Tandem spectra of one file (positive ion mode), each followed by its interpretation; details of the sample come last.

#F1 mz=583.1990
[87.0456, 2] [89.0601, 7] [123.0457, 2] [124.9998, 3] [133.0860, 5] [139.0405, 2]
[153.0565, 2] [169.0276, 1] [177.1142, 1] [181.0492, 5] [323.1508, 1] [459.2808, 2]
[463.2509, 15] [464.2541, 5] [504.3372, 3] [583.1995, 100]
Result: Small ions: 89.0601 C4H9O2+. Observed at 2.1 min.

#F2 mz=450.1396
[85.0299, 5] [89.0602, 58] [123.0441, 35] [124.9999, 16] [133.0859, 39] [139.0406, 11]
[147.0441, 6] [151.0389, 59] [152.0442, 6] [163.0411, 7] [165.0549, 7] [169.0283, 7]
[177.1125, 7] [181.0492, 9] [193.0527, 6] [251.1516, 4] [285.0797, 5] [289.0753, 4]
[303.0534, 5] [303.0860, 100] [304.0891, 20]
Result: Best ion formula, uncertain: C21H24NO10+. Observed at 1.5 min.
Peaks:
  303.0860 C16H15O6+ (loss of C5H9NO4)
  181.0492 C9H9O4+
  177.1125 C8H17O4+
  165.0549 C9H9O3+
  151.0389 C8H7O3+
  147.0441 C9H7O2+
  123.0441 C7H7O2+
  89.0602 C4H9O2+

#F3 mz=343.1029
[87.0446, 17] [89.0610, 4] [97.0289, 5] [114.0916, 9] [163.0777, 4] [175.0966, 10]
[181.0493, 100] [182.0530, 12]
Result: Mass differences fit C6H10O5 to 181.0493. Small ions: 114.0916 C6H12NO+, 87.0446 C4H7O2+. Candidate ion formulas, none certain: C16H15N4O5+ (score 0.11, explains 61%). Observed at 1.2 min.

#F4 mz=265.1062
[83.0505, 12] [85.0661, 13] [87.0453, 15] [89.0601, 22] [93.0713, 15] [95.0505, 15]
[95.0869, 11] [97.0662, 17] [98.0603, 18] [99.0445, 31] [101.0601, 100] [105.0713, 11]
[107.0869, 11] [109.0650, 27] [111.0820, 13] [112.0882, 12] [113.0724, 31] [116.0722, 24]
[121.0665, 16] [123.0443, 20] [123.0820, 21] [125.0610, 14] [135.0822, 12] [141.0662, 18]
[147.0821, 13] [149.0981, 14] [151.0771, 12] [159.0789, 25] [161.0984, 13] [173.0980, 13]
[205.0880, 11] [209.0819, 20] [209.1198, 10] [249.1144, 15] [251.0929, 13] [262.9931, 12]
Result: Small ions: 141.0662 C6H9N2O2+, 123.0443 C7H7O2+, 109.0650 C7H9O+, 101.0601 C5H9O2+, 99.0445 C5H7O2+, 98.0603 C5H8NO+, 89.0601 C4H9O2+. Observed at 1.6 min.

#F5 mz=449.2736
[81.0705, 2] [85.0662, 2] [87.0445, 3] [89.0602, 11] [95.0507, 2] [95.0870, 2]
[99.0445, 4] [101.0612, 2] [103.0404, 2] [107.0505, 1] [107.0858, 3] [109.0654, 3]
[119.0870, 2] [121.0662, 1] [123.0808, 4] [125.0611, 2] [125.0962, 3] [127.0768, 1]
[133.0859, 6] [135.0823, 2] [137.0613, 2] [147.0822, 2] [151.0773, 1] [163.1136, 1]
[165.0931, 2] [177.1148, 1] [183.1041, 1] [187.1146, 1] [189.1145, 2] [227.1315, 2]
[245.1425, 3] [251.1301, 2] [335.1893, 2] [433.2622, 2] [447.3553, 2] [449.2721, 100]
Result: Best ion formula, uncertain: C20H42NaO9+. Another ion of the same compound would help confirm this. Observed at 3.3 min.

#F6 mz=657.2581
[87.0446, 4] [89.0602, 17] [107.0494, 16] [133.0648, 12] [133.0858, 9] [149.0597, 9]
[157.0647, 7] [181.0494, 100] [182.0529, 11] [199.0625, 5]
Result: Small ions: 107.0494 C7H7O+, 89.0602 C4H9O2+. Observed at 3.4 min.

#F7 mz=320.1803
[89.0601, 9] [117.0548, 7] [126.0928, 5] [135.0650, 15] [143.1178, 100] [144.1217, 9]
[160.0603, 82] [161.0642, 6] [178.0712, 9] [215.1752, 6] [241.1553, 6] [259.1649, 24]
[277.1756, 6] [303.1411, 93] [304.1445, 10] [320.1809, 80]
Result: Small ions: 143.1178 C7H15N2O+, 117.0548 C5H9O3+, 89.0601 C4H9O2+. Observed at 1.5 min.

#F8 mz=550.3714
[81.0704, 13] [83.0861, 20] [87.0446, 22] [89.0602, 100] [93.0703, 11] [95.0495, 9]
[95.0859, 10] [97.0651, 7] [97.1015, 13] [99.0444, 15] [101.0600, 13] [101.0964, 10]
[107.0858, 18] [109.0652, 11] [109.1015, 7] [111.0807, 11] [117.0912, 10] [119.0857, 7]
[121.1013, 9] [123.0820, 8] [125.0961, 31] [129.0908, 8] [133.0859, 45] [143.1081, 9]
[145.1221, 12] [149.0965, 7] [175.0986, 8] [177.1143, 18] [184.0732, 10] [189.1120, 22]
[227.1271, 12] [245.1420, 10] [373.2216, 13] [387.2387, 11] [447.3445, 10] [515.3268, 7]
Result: Small ions: 149.0965 C10H13O+, 145.1221 C8H17O2+, 129.0908 C7H13O2+, 125.0961 C8H13O+, 121.1013 C9H13+, 119.0857 C9H11+, 117.0912 C6H13O2+, 111.0807 C7H11O+, 109.1015 C8H13+, 109.0652 C7H9O+, 107.0858 C8H11+, 101.0964 C6H13O+, 101.0600 C5H9O2+, 99.0444 C5H7O2+, 97.1015 C7H13+, 97.0651 C6H9O+, 95.0859 C7H11+, 95.0495 C6H7O+, 93.0703 C7H9+, 89.0602 C4H9O2+, 87.0446 C4H7O2+, 83.0861 C6H11+, 81.0704 C6H9+. Candidate ion formulas, none certain: C31H52NO7+ (score 0.27, explains 100%). Observed at 4.6 min.

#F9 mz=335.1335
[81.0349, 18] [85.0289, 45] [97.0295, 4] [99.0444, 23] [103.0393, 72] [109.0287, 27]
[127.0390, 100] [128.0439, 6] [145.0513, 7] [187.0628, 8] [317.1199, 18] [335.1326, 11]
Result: C14H23O9+; most likely C14H22O9 as [M+H]+. No structure assigned. Observed at 1.2 min.
Peaks:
  335.1326 C14H23O9+ precursor
  127.0390 C6H7O3+
  109.0287 C6H5O2+
  103.0393 C4H7O3+
  99.0444 C5H7O2+
  85.0289 C4H5O2+

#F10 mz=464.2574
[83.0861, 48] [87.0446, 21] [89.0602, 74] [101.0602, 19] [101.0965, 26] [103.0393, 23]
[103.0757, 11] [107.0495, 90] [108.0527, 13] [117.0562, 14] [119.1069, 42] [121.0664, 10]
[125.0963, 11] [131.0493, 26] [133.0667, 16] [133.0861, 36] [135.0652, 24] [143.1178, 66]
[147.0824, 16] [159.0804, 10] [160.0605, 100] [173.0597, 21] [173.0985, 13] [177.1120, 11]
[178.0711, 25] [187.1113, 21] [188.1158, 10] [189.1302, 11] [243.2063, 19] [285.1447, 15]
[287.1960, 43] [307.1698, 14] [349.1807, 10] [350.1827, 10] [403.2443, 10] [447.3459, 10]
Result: Small ions: 143.1178 C7H15N2O+, 125.0963 C8H13O+, 119.1069 C6H15O2+, 107.0495 C7H7O+, 103.0757 C5H11O2+, 103.0393 C4H7O3+, 101.0965 C6H13O+, 101.0602 C5H9O2+, 89.0602 C4H9O2+, 87.0446 C4H7O2+, 83.0861 C6H11+. Observed at 3.3 min.

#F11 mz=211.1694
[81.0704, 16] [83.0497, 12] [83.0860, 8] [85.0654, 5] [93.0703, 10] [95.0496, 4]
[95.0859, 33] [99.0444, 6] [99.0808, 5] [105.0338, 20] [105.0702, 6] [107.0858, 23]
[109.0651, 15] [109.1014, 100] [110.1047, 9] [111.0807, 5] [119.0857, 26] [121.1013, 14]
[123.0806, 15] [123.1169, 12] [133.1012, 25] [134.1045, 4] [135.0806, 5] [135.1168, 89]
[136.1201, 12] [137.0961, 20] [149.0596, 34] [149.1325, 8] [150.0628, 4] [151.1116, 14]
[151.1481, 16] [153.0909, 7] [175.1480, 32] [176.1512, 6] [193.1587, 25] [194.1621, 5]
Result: C13H23O2+; most likely C13H22O2 as [M+H]+. No structure assigned. Observed at 3.2 min.
Peaks:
  193.1587 C13H21O+ (loss of H2O)
  175.1480 C13H19+ (loss of 2 H2O)
  153.0909 C9H13O2+ (loss of C4H10)
  151.1481 C11H19+ (loss of C2H4O2)
  151.1116 C10H15O+ (loss of C3H8O)
  149.1325 C11H17+ (loss of C2H6O2)
  137.0961 C9H13O+ (loss of C4H10O)
  135.1168 C10H15+ (loss of C3H8O2)
  123.1169 C9H15+ (loss of C4H8O2)
  123.0806 C8H11O+ (loss of C5H12O)
  121.1013 C9H13+ (loss of C4H10O2)
  111.0807 C7H11O+ (loss of C6H12O)
  109.1014 C8H13+ (loss of C5H10O2)
  109.0651 C7H9O+ (loss of C6H14O)
  107.0858 C8H11+ (loss of C5H12O2)
  105.0702 C8H9+ (loss of C5H14O2)
  99.0808 C6H11O+ (loss of C7H12O)
  99.0444 C5H7O2+ (loss of C8H16)
  95.0859 C7H11+ (loss of C6H12O2)
  95.0496 C6H7O+ (loss of C7H16O)
  93.0703 C7H9+ (loss of C6H14O2)
  85.0654 C5H9O+ (loss of C8H14O)
  83.0860 C6H11+ (loss of C7H12O2)
  83.0497 C5H7O+ (loss of C8H16O)
  81.0704 C6H9+ (loss of C7H14O2)

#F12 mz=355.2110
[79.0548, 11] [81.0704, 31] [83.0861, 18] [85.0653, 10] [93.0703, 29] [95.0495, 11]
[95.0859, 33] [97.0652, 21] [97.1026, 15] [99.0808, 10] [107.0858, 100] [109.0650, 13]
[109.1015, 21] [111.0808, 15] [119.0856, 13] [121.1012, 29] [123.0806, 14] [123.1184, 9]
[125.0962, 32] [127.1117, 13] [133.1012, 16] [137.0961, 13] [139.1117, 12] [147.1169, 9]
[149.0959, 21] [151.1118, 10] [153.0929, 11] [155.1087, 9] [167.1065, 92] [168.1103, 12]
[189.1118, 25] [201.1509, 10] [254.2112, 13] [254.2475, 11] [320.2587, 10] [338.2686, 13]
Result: C19H31O6+; most likely C19H30O6 as [M+H]+. No structure assigned. Observed at 4.5 min.
Peaks:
  189.1118 C9H17O4+ (loss of C10H14O2)
  167.1065 C10H15O2+ (loss of C9H16O4)
  151.1118 C10H15O+
  149.0959 C10H13O+
  147.1169 C11H15+
  139.1117 C9H15O+
  137.0961 C9H13O+
  127.1117 C8H15O+
  125.0962 C8H13O+
  123.0806 C8H11O+
  121.1012 C9H13+
  119.0856 C9H11+
  111.0808 C7H11O+
  109.1015 C8H13+
  109.0650 C7H9O+
  107.0858 C8H11+
  99.0808 C6H11O+
  97.0652 C6H9O+
  95.0859 C7H11+
  95.0495 C6H7O+
  93.0703 C7H9+
  85.0653 C5H9O+
  83.0861 C6H11+
  81.0704 C6H9+
  79.0548 C6H7+

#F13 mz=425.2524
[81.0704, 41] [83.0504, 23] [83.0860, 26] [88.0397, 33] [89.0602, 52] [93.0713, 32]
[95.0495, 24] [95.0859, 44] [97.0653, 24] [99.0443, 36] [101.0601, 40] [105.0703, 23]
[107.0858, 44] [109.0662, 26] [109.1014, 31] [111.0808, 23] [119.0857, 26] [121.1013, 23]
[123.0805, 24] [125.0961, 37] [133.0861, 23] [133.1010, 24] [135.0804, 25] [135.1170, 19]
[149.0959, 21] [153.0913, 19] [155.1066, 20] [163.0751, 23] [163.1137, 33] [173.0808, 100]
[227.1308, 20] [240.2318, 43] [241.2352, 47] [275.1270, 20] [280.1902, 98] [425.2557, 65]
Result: Best ion formula, uncertain: C23H37O7+. Another ion of the same compound would help confirm this. Observed at 4.3 min.
Peaks:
  425.2557 C23H37O7+ precursor
  173.0808 C8H13O4+
  163.0751 C10H11O2+
  155.1066 C9H15O2+
  153.0913 C9H13O2+
  149.0959 C10H13O+
  135.1170 C10H15+
  135.0804 C9H11O+
  125.0961 C8H13O+
  123.0805 C8H11O+
  121.1013 C9H13+
  119.0857 C9H11+
  111.0808 C7H11O+
  109.1014 C8H13+
  107.0858 C8H11+
  105.0703 C8H9+
  101.0601 C5H9O2+
  99.0443 C5H7O2+
  97.0653 C6H9O+
  95.0859 C7H11+
  95.0495 C6H7O+
  89.0602 C4H9O2+
  83.0860 C6H11+
  81.0704 C6H9+

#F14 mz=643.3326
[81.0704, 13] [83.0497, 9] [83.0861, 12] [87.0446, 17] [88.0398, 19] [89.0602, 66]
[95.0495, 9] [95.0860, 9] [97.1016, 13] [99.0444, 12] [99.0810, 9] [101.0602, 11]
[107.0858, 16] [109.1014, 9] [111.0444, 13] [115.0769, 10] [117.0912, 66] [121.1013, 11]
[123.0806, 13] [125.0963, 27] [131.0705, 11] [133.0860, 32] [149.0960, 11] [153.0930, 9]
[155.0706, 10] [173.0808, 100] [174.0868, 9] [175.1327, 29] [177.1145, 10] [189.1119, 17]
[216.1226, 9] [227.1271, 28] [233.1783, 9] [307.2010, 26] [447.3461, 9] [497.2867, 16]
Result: Best ion formula, uncertain: C32H51O13+. Another ion of the same compound would help confirm this. Observed at 4.5 min.
Peaks:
  447.3461 C28H47O4+ (loss of C4H4O9)
  227.1271 C12H19O4+
  189.1119 C9H17O4+
  175.1327 C9H19O3+
  173.0808 C8H13O4+
  155.0706 C8H11O3+
  149.0960 C10H13O+
  131.0705 C6H11O3+
  125.0963 C8H13O+
  123.0806 C8H11O+
  121.1013 C9H13+
  117.0912 C6H13O2+
  111.0444 C6H7O2+
  109.1014 C8H13+
  107.0858 C8H11+
  101.0602 C5H9O2+
  99.0810 C6H11O+
  99.0444 C5H7O2+
  97.1016 C7H13+
  95.0860 C7H11+
  95.0495 C6H7O+
  89.0602 C4H9O2+
  87.0446 C4H7O2+
  83.0861 C6H11+
  83.0497 C5H7O+
  81.0704 C6H9+

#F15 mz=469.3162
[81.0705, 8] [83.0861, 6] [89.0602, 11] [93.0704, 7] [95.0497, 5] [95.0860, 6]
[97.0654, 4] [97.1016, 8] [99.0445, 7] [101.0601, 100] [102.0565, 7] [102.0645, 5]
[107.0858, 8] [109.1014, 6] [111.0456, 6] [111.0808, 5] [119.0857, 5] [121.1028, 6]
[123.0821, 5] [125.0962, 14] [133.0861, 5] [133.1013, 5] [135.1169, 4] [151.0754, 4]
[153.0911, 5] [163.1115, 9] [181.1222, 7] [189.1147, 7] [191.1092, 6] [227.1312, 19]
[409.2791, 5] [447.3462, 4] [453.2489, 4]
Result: Small ions: 125.0962 C8H13O+, 111.0808 C7H11O+, 109.1014 C8H13+, 107.0858 C8H11+, 101.0601 C5H9O2+, 99.0445 C5H7O2+, 97.1016 C7H13+, 95.0860 C7H11+, 93.0704 C7H9+, 89.0602 C4H9O2+, 83.0861 C6H11+, 81.0705 C6H9+. Observed at 4.1 min.

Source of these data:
Organism: Homo sapiens
MS platform: Q Exactive
Study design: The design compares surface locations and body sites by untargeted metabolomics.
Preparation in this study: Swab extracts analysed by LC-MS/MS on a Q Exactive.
Material: skin swab
Area: right
Dataset: MS Human habitat Group 3
